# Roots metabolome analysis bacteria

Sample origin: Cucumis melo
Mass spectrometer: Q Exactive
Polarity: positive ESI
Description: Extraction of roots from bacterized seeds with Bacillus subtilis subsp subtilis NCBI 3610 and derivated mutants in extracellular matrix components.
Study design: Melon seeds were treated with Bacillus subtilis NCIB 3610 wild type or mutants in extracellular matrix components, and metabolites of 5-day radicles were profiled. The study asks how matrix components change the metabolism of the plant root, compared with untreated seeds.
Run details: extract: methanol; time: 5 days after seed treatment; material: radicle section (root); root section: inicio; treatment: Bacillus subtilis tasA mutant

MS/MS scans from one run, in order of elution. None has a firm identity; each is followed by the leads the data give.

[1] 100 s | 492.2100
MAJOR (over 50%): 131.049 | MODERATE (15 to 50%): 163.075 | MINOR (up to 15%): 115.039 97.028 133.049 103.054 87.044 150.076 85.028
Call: Tentatively COc1cc(C=CCO)ccc1OC1OC(COC2OCC(O)(CO)C2O)C(O)C(O)C1O or a related isomer (C21H30O12, [M+NH4]+).
Candidates for C21H30O12 [M+NH4]+, with the chance of each: 0.06 COc1cc(C=CCO)ccc1OC1OC(CO)C(O)C(OC2OCC(O)(CO)C2O)C1O | 0.04 COc1cc(C=CCOC2OC(COC3OCC(O)(CO)C3O)C(O)C(O)C2O)ccc1O | 0.04 COc1cc(C=CCO)ccc1OC1OC(COC2OCC(O)(CO)C2O)C(O)C(O)C1O | 0.86 other
Peaks: 163.075: C10H11O2+ | 150.076: C5H12NO4+ | 133.049: C5H9O4+ | 131.049: C9H7O+ | 115.039: C5H7O3+ | 103.054: C8H7+ | 97.028: C5H5O2+ | 87.044: C4H7O2+ | 85.028: C4H5O2+

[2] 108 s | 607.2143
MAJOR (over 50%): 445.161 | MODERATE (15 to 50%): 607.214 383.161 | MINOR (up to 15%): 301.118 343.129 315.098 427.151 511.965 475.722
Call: Precursor loses C6H10O5 to 445.161. Tentative formulas, best first: C28H35N2O13+, score 0.10. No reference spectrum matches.

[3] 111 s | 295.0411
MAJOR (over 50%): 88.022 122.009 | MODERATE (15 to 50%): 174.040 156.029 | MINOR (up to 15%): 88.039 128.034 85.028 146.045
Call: Best ion formula, uncertain: C9H15N2O5S2+. This ion alone may not settle the call.
Peaks: 156.029: C6H6NO4+ | 128.034: C5H6NO3+ | 88.039: C3H6NO2+ | 88.022: C3H6NS+

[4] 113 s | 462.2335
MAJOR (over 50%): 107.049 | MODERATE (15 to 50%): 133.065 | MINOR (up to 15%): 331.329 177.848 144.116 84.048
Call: Best ion formula, uncertain: C21H36NO10+.
Peaks: 133.065: C9H9O+ | 107.049: C7H7O+

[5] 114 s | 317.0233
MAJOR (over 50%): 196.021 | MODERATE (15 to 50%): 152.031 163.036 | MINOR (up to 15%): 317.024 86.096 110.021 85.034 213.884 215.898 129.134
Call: Best ion formula, uncertain: C9H14N2NaO5S2+.
Peaks: 317.024: C9H14N2NaO5S2+ precursor | 196.021: C6H7NNaO5+ | 152.031: C5H7NNaO3+ | 86.096: C5H12N+

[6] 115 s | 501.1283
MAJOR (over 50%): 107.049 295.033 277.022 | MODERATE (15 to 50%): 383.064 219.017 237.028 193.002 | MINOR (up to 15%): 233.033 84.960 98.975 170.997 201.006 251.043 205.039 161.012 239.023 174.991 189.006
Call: Reads as metal adduct ion.

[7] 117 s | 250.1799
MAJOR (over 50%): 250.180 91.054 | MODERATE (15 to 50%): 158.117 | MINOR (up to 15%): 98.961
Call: C15H24NO2+; most likely C15H23NO2 as [M+H]+. No structure assigned.
Candidates for C15H23NO2 [M+H]+, with the chance of each: 0.22 1-phenylmethoxy-3-piperidin-1-ylpropan-2-ol, OC(COCc1ccccc1)CN1CCCCC1 | 0.06 [1-(2-phenylmethoxyethyl)piperidin-4-yl]methanol, OCC1CCN(CCOCc2ccccc2)CC1 | 0.72 other
Peaks: 250.180: C15H24NO2+ precursor | 158.117: C8H16NO2+ | 91.054: C7H7+

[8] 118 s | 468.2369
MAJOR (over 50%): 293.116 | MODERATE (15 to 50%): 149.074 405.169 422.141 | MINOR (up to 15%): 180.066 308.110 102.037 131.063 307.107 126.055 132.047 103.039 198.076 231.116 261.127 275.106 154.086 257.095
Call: Low-mass fragments fit 126.055 C6H8NO2+. Tentative formulas, best first: C19H38N3O8S+, score 0.49. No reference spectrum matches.

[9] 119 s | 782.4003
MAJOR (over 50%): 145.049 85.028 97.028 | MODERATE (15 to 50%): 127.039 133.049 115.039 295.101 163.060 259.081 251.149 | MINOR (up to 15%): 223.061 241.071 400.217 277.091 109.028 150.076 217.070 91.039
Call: C32H64NO20+; most likely C16H30O10 as [2M+NH4]+. No structure assigned. This ion alone may not settle the call.
Peaks: 400.217: C16H34NO10+ | 295.101: C11H19O9+ | 277.091: C11H17O8+ | 259.081: C11H15O7+ | 251.149: C11H23O6+ | 241.071: C11H13O6+ | 223.061: C11H11O5+ | 163.060: C6H11O5+ | 145.049: C6H9O4+ | 133.049: C5H9O4+ | 127.039: C6H7O3+ | 115.039: C5H7O3+ | 109.028: C6H5O2+ | 97.028: C5H5O2+ | 85.028: C4H5O2+

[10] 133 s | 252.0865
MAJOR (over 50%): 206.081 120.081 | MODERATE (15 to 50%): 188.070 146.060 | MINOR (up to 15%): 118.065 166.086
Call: Likely n-carboxyacetyl-d-phenylalanine, O=C(O)CC(=O)NC(Cc1ccccc1)C(=O)O (C12H13NO5, [M+H]+).
Candidates for C12H13NO5 [M+H]+, with the chance of each: 0.75 n-carboxyacetyl-d-phenylalanine, O=C(O)CC(=O)NC(Cc1ccccc1)C(=O)O | 0.25 other
Peaks: 206.081: C11H12NO3+ | 188.070: C11H10NO2+ | 146.060: C9H8NO+ | 120.081: C8H10N+ phenylalanine immonium | 118.065: C8H8N+

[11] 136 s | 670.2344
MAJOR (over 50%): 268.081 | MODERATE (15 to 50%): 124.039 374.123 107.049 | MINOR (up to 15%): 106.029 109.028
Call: Best ion formula, uncertain: C30H40NO16+.
Peaks: 374.123: C19H20NO7+ | 268.081: C12H14NO6+ | 124.039: C6H6NO2+ | 107.049: C7H7O+

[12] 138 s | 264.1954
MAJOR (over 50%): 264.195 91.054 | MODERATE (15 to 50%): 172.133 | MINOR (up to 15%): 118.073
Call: C16H26NO2+; most likely C16H26NO2 as [M]+. No structure assigned.
Candidates for C16H26NO2 [M]+, with the chance of each: 0.15 C[N+](C)(CCCCCCC(=O)O)Cc1ccccc1 (in silico) | 0.85 other
Peaks: 264.195: C16H26NO2+ precursor | 172.133: C9H18NO2+ | 91.054: C7H7+

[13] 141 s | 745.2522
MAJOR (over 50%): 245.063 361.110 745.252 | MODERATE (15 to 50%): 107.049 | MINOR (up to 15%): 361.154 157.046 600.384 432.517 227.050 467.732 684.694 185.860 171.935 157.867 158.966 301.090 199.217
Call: Low-mass fragments fit 107.049 C7H7O+. Formula: undetermined. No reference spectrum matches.

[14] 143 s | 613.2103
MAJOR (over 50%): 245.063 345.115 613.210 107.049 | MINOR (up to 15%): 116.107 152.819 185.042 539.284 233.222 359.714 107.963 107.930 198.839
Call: Best ion formula, uncertain: C26H38NaO15+.
Peaks: 613.210: C26H38NaO15+ precursor | 345.115: C13H22NaO9+ | 245.063: C8H14NaO7+ | 107.049: C7H7O+

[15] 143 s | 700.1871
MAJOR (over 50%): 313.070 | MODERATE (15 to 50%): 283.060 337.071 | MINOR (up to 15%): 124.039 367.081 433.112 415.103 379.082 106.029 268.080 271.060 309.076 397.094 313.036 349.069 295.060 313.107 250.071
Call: C33H34NO16+; most likely C33H33NO16 as [M+H]+. No structure assigned.
Peaks: 433.112: C21H21O10+ | 415.103: C21H19O9+ | 379.082: C21H15O7+ | 367.081: C20H15O7+ | 337.071: C19H13O6+ | 313.070: C17H13O6+ | 309.076: C18H13O5+ | 283.060: C16H11O5+ | 271.060: C15H11O5+ | 268.080: C12H14NO6+ | 124.039: C6H6NO2+ | 106.029: C6H4NO+

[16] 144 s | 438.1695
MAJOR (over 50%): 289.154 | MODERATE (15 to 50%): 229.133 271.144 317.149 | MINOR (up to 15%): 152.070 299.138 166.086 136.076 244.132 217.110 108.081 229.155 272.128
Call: Tentative formulas, best first: C20H28N3O6S+, score 0.66. The first would be C20H27N3O6S as [M+H]+. Assuming C20H28N3O6S+: peaks explained: 317.149 C17H21N2O4+, 299.138 C17H19N2O3+, 289.154 C16H21N2O3+, 271.144 C16H19N2O2+, 229.133 C14H17N2O+, 166.086 C9H12NO2+, 152.070 C8H10NO2+, 136.076 C8H10NO+. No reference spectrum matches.

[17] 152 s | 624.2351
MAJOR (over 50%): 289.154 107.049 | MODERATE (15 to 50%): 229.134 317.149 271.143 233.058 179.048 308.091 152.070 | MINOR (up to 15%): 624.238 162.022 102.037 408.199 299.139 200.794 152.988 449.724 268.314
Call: Low-mass fragments fit 152.070 C8H10NO2+, 107.049 C7H7O+. Formula: undetermined. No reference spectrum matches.

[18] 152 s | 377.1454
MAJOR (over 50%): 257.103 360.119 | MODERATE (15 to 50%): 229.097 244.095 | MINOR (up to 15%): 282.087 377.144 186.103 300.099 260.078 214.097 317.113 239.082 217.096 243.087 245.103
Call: Likely Riboflavin, Cc1cc2nc3c(=O)[nH]c(=O)nc-3n(CC(O)C(O)C(O)CO)c2cc1C (C17H20N4O6, [M+H]+).
Candidates for C17H20N4O6 [M+H]+, with the chance of each: 0.83 Riboflavin, Cc1cc2nc3c(=O)[nH]c(=O)nc-3n(CC(O)C(O)C(O)CO)c2cc1C | 0.17 other
Peaks: 377.144: C17H21N4O6+ precursor | 360.119: C17H18N3O6+ | 317.113: C16H17N2O5+ | 282.087: C15H12N3O3+ | 260.078: C13H12N2O4+• | 257.103: C13H13N4O2+ (piece *Cn1c2nc(=O)[nH]c(=O)c-2nc2cc(C)c(C)cc21) | 244.095: C12H12N4O2+• | 239.082: C14H11N2O2+ | 229.097: C13H13N2O2+ | 214.097: C12H12N3O+ | 186.103: C11H12N3+

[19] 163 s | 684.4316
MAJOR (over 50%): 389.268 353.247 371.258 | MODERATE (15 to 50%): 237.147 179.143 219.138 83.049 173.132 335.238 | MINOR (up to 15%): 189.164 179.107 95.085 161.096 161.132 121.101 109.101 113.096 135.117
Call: C36H62NO11+; most likely C36H58O11 as [M+NH4]+. No structure assigned.
Peaks: 389.268: C24H37O4+ | 371.258: C24H35O3+ | 353.247: C24H33O2+ | 335.238: C24H31O+ | 219.138: C14H19O2+ | 189.164: C14H21+ | 179.143: C12H19O+ | 179.107: C11H15O2+ | 173.132: C13H17+ | 161.132: C12H17+ | 161.096: C11H13O+ | 135.117: C10H15+ | 121.101: C9H13+ | 113.096: C7H13O+ | 109.101: C8H13+ | 95.085: C7H11+ | 83.049: C5H7O+

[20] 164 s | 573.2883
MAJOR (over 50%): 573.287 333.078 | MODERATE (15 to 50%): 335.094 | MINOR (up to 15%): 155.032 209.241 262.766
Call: Best ion formula, uncertain: C26H46NaO12+.
Peaks: 573.287: C26H46NaO12+ precursor | 335.094: C11H20NaO10+ | 333.078: C11H18NaO10+

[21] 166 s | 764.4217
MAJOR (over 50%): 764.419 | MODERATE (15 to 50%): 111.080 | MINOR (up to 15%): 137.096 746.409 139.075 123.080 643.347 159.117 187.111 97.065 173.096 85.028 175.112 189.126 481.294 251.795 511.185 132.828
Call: Precursor loses H2O to 746.409. Low-mass fragments fit 159.117 C12H15+, 137.096 C9H13O+, 123.080 C8H11O+, 97.065 C6H9O+, 85.028 C4H5O2+. Formula: undetermined. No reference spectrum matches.

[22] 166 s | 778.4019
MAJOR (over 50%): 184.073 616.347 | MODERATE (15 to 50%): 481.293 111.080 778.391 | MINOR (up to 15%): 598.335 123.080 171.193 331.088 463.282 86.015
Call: Low-mass fragments fit 123.080 C8H11O+, 111.080 C7H11O+. Formula: undetermined. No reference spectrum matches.

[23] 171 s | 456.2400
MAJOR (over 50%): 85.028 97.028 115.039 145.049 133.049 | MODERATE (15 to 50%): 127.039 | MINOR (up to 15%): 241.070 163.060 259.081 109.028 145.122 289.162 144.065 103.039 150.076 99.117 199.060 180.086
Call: Low-mass fragments fit 163.060 C6H11O5+, 145.122 C8H17O2+, 145.049 C6H9O4+, 144.065 C6H10NO3+, 127.039 C6H7O3+, 115.039 C5H7O3+, 109.028 C6H5O2+, 103.039 C4H7O3+, 97.028 C5H5O2+, 85.028 C4H5O2+. Tentative formulas, best first: C23H38NO6S+, score 0.45. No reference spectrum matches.

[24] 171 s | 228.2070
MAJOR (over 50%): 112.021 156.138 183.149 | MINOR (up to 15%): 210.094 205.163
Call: Best ion formula, uncertain: C12H26N3O+. This scan alone may not settle the call.
Peaks: 183.149: C10H19N2O+ | 156.138: C9H18NO+

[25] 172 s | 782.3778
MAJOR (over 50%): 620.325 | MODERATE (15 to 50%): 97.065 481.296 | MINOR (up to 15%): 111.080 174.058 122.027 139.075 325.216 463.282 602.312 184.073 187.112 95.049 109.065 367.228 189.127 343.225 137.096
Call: C39H60NO13S+; most likely C39H59NO13S as [M+H]+. No structure assigned.
Peaks: 620.325: C33H50NO8S+ | 481.296: C30H41O5+ | 463.282: C30H39O4+ | 367.228: C24H31O3+ | 325.216: C22H29O2+ | 189.127: C13H17O+ | 187.112: C13H15O+ | 174.058: C7H12NO2S+ | 139.075: C8H11O2+ | 122.027: C3H8NO2S+ | 111.080: C7H11O+ | 109.065: C7H9O+ | 97.065: C6H9O+ | 95.049: C6H7O+
